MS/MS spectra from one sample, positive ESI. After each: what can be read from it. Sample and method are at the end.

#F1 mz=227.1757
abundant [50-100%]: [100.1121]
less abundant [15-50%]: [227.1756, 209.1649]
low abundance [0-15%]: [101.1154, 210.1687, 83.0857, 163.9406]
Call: C12H23N2O2+; most likely C12H22N2O2 as [M+H]+. No structure assigned. (p = 0.83). RT = 174 s.
Annotated peaks: m/z 83.0857 C6H11+; m/z 100.1121 C6H14N+; m/z 209.1649 C12H21N2O+ (H2O lost); m/z 227.1756 C12H23N2O2+ precursor
Possible structures for C12H22N2O2 [M+H]+ (probability): 1,8-diazacyclotetradecane-2,7-dione, O=C1CCCCC(=O)NCCCCCCN1 52%; other 48%

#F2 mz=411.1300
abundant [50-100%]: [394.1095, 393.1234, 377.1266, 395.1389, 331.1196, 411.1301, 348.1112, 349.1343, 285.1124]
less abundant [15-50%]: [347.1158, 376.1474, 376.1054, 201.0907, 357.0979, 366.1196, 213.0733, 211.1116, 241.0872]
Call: Mass differences fit 3 H2O to 357.0979, CH2O2 + H2O to 347.1158. Formula: undetermined. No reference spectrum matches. RT = 172 s

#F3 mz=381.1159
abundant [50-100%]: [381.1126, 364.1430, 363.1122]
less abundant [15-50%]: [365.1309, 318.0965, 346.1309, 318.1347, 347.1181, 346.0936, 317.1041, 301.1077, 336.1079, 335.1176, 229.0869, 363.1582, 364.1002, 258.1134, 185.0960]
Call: Reads as metal adduct ion. (p = 0.63). RT = 178 s

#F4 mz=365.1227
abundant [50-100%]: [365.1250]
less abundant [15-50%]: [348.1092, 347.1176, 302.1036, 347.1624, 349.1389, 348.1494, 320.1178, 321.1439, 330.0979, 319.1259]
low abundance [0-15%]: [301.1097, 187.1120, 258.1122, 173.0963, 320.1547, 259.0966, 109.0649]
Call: Best ion formula, uncertain: C18H21O8+. The call may need more than this one scan. RT = 188 s

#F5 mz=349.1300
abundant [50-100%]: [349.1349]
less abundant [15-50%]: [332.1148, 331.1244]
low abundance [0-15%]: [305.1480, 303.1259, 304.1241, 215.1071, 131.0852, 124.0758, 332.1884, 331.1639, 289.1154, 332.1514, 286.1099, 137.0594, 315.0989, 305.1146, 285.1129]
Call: Mass differences fit CH2O2 to 303.1259. By mass alone: 131.0852 C10H11+. Formula: undetermined. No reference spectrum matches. RT = 184 s

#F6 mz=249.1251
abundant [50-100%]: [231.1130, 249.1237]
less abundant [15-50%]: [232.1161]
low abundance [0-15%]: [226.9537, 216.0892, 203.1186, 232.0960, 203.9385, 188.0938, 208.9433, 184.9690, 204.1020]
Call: C13H17N2O3+; most likely C13H16N2O3 as [M+H]+. No structure assigned. (p = 0.71). RT = 175 s.
Annotated peaks: m/z 203.1186 C12H15N2O+ (CH2O2 lost); m/z 204.1020 C12H14NO2+ (CH3NO lost); m/z 231.1130 C13H15N2O2+ (H2O lost); m/z 232.0960 C13H14NO3+ (NH3 lost); m/z 249.1237 C13H17N2O3+ precursor
Possible structures for C13H16N2O3 [M+H]+ (probability): CC1=C(N2CC2)C(=O)C(CCO)=C(N2CC2)C1=O 7%; Cc1c(CO)c2c(n1C)C(=O)C=C(N(C)C)C2=O 7%; other 86%

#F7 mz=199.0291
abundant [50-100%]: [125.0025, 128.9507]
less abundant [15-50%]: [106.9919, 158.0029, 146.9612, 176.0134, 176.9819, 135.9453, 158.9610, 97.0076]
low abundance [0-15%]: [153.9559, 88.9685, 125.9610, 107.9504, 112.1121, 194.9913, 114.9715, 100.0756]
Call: Reads as inorganic or metal-containing ion. A better scan would help confirm this. (p = 0.78). RT = 188 s

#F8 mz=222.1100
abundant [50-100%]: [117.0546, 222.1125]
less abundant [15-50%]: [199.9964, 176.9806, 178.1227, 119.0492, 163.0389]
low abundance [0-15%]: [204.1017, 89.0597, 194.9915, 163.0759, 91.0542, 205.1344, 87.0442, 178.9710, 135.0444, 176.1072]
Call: By mass alone: 117.0546 C5H9O3+, 89.0597 C4H9O2+, 87.0442 C4H7O2+. Formula: undetermined. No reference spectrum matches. RT = 170 s

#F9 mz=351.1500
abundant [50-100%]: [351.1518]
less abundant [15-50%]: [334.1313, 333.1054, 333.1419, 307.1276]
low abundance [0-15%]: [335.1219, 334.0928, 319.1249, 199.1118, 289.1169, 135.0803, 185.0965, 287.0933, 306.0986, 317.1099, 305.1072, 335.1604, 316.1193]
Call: Mass differences fit CH4O to 319.1249, C2H6O to 305.1072. Formula: undetermined. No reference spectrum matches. RT = 181 s

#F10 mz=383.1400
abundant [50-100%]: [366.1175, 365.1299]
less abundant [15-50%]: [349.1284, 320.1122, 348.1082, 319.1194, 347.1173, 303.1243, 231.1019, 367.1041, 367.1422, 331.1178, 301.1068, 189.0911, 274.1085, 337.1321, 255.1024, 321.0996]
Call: Reads as metal adduct ion. (p = 0.67). RT = 183 s

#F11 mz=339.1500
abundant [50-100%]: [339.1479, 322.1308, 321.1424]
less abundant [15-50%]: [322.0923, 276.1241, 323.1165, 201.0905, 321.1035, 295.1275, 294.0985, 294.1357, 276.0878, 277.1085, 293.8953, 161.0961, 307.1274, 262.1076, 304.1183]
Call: Formula: undetermined. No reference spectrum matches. RT = 184 s

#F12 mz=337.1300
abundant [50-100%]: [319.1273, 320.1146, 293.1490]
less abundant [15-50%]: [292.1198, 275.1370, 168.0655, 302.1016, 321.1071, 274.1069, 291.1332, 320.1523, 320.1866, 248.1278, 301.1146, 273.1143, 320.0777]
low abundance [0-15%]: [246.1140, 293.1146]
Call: Reads as metal adduct ion. (p = 0.65). RT = 166 s

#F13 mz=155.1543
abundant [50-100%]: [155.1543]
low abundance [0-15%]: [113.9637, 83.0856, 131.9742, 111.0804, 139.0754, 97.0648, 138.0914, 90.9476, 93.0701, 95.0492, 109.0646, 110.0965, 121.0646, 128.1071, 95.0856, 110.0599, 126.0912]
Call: By mass alone: 110.0965 C7H12N+, 95.0856 C7H11+, 83.0856 C6H11+. Formula: undetermined. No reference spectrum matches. RT = 184 s

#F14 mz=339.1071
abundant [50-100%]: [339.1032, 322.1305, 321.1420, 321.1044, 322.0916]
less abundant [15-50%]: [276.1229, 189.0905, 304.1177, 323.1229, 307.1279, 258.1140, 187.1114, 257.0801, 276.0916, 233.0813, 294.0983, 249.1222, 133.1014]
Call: By mass alone: 133.1014 C10H13+. Formula: undetermined. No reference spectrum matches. RT = 178 s

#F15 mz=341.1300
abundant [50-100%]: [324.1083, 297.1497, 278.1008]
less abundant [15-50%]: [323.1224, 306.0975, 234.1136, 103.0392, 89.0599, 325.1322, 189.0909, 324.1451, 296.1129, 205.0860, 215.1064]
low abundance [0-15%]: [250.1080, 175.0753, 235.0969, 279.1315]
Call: Reads as metal adduct ion. (p = 0.65). RT = 176 s

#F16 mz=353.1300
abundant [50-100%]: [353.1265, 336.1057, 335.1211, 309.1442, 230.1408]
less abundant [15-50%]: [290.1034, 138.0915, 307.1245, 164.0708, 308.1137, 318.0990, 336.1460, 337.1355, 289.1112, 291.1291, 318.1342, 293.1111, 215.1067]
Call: Mass differences fit NH3 to 336.1057, H2O to 335.1211, CH2O2 to 307.1245. Formula: undetermined. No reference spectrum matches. RT = 169 s

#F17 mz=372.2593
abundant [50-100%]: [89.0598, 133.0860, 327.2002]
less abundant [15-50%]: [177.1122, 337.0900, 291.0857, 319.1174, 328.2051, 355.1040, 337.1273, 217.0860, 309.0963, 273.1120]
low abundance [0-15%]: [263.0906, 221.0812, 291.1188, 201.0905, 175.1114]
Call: C16H38NO8+; most likely C16H34O8 as [M+NH4]+. No structure assigned. Likely class: Organooxygen compounds. (p = 0.87). RT = 188 s.
Annotated peaks: m/z 89.0598 C4H9O2+; m/z 133.0860 C6H13O3+; m/z 175.1114 C12H15O+; m/z 177.1122 C8H17O4+; m/z 327.2002 C14H31O8+ (C2H7N lost)
Possible structures for C16H34O8 [M+NH4]+ (probability): CCOCCOCCOCCOCCOCCOCCOCCO 20%; other 80%

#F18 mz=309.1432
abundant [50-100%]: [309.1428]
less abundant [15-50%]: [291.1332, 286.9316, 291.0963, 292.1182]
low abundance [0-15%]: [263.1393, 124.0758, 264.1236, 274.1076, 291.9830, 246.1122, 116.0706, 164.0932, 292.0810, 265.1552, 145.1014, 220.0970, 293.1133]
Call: Best ion formula, uncertain: C15H21N2O5+. (p = 0.82). RT = 182 s.
Annotated peaks: m/z 116.0706 C5H10NO2+; m/z 124.0758 C7H10NO+; m/z 145.1014 C11H13+; m/z 220.0970 C12H14NO3+ (C3H7NO2 lost); m/z 246.1122 C14H16NO3+ (CH5NO2 lost); m/z 263.1393 C14H19N2O3+ (CH2O2 lost); m/z 264.1236 C14H18NO4+ (CH3NO lost); m/z 265.1552 C14H21N2O3+ (CO2 lost); m/z 274.1076 C15H16NO4+ (H2O + NH3 lost); m/z 291.1332 C15H19N2O4+ (H2O lost); m/z 292.1182 C15H18NO5+ (NH3 lost); m/z 293.1133 C14H17N2O5+ (CH4 lost); m/z 309.1428 C15H21N2O5+ precursor

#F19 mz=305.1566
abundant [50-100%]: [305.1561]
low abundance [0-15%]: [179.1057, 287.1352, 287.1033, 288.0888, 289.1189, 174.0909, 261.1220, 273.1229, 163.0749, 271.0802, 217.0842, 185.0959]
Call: Best ion formula, uncertain: C12H26NaO7+. This ion alone may not settle the call. RT = 177 s

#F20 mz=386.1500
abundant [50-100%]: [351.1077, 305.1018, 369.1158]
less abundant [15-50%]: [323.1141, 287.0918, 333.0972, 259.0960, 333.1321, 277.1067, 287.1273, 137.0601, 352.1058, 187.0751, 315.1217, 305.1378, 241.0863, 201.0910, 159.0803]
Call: Formula: undetermined. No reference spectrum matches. RT = 173 s

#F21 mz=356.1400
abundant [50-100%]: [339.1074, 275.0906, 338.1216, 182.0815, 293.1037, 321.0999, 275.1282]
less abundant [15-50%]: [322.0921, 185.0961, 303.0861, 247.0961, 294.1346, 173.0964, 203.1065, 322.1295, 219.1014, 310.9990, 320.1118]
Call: Formula: undetermined. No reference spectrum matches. RT = 181 s

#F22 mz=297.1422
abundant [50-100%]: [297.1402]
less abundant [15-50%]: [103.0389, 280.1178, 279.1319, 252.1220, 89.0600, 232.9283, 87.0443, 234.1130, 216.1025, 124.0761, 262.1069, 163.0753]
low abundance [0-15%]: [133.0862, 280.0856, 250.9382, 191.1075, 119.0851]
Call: Mass differences fit H2O to 279.1319, H2O + NH3 to 262.1069, CH3NO to 252.1220. By mass alone: 133.0862 C6H13O3+, 124.0761 C7H10NO+, 119.0851 C9H11+, 103.0389 C4H7O3+, 89.0600 C4H9O2+, 87.0443 C4H7O2+. Formula: undetermined. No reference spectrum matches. RT = 177 s

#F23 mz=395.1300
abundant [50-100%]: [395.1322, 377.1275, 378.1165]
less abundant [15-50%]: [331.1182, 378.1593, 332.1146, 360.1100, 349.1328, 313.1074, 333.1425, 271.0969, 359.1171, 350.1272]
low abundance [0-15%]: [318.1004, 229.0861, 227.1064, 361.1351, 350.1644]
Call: Formula: undetermined. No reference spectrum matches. RT = 189 s

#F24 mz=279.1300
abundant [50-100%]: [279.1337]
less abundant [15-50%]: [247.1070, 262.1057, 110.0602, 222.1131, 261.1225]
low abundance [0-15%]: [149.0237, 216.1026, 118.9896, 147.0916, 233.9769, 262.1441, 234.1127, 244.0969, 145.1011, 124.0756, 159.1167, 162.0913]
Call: Formula: undetermined. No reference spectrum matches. RT = 166 s

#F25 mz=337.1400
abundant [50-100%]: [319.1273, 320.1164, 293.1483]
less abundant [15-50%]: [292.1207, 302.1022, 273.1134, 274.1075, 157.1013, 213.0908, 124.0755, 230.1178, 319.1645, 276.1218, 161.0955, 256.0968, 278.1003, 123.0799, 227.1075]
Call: Mass differences fit H2O + NH3 to 302.1022. By mass alone: 157.1013 C12H13+. Formula: undetermined. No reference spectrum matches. RT = 178 s

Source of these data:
Source given for the study: environmental samples
MS platform: Q Exactive
Preparation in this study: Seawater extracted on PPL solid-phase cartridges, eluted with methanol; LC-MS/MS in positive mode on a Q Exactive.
Method: positive mode
Material: seawater dissolved organic matter
Extract: PPL solid-phase extraction
Study: Marine DOM Hawaii K-Bay Survey
